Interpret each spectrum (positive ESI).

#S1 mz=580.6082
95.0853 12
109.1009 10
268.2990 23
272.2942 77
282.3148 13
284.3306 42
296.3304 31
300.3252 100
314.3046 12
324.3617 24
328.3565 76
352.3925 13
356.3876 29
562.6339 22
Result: Fragments with one fitting formula: 109.1009 C8H13+, 95.0853 C7H11+. RT 3977 s.

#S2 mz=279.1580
95.0857 3
109.1011 3
149.0230 100 C8H5O3+ (loss of C8H18O)
Result: Tentatively Dibutyl phthalate, CCCCOC(=O)c1ccccc1C(=O)OCCCC or a related isomer (C16H22O4, [M+H]+). Likely class: Benzene and substituted derivatives. Estimated probability 0.52. RT 3970 s.
Ranked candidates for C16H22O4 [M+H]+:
  Dibutyl phthalate, CCCCOC(=O)c1ccccc1C(=O)OCCCC, p=0.52
  Diisobutyl phthalate, CC(C)COC(=O)c1ccccc1C(=O)OCC(C)C, p=0.07
  MEHP, CCCCC(CC)COC(=O)c1ccccc1C(=O)O, p=0.05
  something else, p=0.36

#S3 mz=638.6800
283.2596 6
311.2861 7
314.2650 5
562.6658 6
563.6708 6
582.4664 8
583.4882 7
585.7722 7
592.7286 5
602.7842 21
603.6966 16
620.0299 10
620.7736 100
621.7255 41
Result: Reads as inorganic or metal-containing ion. Estimated probability 0.65. RT 3985 s.

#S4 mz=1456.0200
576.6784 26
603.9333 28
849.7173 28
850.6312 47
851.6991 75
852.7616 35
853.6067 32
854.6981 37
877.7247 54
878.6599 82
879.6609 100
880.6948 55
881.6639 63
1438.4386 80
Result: Ion formula probably C81H149O17P2+. This ion alone may not settle the call. Some main peaks are unassigned, so the spectrum may be mixed. RT 3991 s.

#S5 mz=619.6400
95.0853 16 C7H11+
97.1010 15 C7H13+
109.1009 22 C8H13+
111.1165 15 C8H15+
121.1007 9 C9H13+
123.1165 25 C9H15+
125.1321 9 C9H17+
129.0907 9 C7H13O2+
137.1320 15 C10H17+
149.1321 11 C11H17+
151.1475 7 C11H19+
264.2674 10
601.6273 15 C42H81O+ (loss of H2O)
619.6343 100 C42H83O2+ (precursor)
Result: C42H83O2+; most likely C42H82O2 as [M+H]+. No structure assigned. Estimated probability 0.86. RT 3960 s.

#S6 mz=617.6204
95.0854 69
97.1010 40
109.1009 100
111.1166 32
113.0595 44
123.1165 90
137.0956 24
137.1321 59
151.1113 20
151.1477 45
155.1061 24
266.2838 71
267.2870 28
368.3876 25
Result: Fragments with one fitting formula: 151.1477 C11H19+, 137.1321 C10H17+, 123.1165 C9H15+, 113.0595 C6H9O2+, 111.1166 C8H15+, 109.1009 C8H13+, 97.1010 C7H13+, 95.0854 C7H11+. RT 3946 s.

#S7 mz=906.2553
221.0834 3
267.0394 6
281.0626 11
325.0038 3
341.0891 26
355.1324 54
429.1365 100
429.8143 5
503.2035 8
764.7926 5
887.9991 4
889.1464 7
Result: Reads as siloxane background ion. This scan alone may not settle the call. Estimated probability 0.93. RT 3954 s.

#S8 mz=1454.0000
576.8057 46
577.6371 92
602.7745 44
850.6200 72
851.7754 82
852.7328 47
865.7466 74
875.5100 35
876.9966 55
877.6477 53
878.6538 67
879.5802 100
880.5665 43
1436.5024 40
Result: Ion formula probably C81H147O17P2+. This ion alone may not settle the call. Some main peaks are unassigned, so the spectrum may be mixed. RT 3950 s.

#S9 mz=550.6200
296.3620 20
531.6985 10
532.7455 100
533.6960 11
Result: Reads as inorganic or metal-containing ion. Estimated probability 0.65. RT 3964 s.

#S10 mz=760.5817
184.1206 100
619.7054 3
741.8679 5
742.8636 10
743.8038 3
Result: Ion formula probably C42H83NO8P+. This scan alone may not settle the call. Some main peaks are unassigned, so the spectrum may be mixed. RT 3973 s.

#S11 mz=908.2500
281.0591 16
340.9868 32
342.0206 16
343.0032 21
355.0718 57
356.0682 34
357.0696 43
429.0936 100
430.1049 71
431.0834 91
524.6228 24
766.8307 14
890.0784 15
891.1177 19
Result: Reads as siloxane background ion. This scan alone may not settle the call. Estimated probability 0.93. RT 3959 s.

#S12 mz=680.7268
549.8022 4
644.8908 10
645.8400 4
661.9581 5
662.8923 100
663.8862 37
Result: Reads as inorganic or metal-containing ion. Estimated probability 0.65. RT 3991 s.

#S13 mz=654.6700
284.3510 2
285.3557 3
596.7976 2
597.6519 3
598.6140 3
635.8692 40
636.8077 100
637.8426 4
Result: Reads as inorganic or metal-containing ion. Estimated probability 0.80. RT 3955 s.

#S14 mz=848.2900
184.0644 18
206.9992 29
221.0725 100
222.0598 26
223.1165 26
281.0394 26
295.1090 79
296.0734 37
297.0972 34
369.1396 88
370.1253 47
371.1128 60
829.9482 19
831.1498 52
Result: Reads as siloxane background ion. This scan alone may not settle the call. Estimated probability 0.93. RT 3958 s.

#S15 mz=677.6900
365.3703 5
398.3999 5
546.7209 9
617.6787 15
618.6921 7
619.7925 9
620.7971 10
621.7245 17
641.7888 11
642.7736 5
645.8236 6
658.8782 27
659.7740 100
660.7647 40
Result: Reads as inorganic or metal-containing ion. Estimated probability 0.65. RT 3989 s.

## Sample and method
Organism or sample type: Homo sapiens
Mass spectrometer: LTQ Orbitrap Velos
Time: 48 h
Treatment: mock infection (control)
Material: primary lung fibroblasts
Method: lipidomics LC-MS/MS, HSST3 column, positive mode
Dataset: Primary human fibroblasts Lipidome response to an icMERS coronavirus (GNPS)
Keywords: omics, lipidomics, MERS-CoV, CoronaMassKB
